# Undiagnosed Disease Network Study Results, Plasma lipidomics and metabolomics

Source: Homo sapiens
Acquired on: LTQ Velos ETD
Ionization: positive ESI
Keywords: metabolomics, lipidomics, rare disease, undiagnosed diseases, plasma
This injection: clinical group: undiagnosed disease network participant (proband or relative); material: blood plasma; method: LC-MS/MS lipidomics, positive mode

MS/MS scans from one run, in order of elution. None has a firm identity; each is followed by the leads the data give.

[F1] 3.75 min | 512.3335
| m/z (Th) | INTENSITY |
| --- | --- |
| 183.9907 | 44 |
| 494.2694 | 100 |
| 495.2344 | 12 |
Ion formula C24H51NO8P+; adduct and structure open. This scan alone may not settle the call. Some main peaks are unassigned, so the spectrum may be mixed.

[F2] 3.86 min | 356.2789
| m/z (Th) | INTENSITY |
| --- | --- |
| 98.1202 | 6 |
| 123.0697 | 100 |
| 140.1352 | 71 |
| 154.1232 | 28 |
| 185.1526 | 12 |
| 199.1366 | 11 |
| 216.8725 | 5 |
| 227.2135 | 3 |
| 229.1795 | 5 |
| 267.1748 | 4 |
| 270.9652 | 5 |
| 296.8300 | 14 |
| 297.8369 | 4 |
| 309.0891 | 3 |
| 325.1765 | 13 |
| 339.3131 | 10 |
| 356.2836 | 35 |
Tentative composition C20H38NO4+. This scan alone may not settle the call. Some main peaks are unassigned, so the spectrum may be mixed.

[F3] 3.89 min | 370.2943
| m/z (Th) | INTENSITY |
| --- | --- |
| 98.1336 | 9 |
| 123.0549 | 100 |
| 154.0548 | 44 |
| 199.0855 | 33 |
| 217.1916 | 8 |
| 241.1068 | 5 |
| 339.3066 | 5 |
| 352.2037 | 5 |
Tentative composition C21H40NO4+. This scan alone may not settle the call. Some main peaks are unassigned, so the spectrum may be mixed.
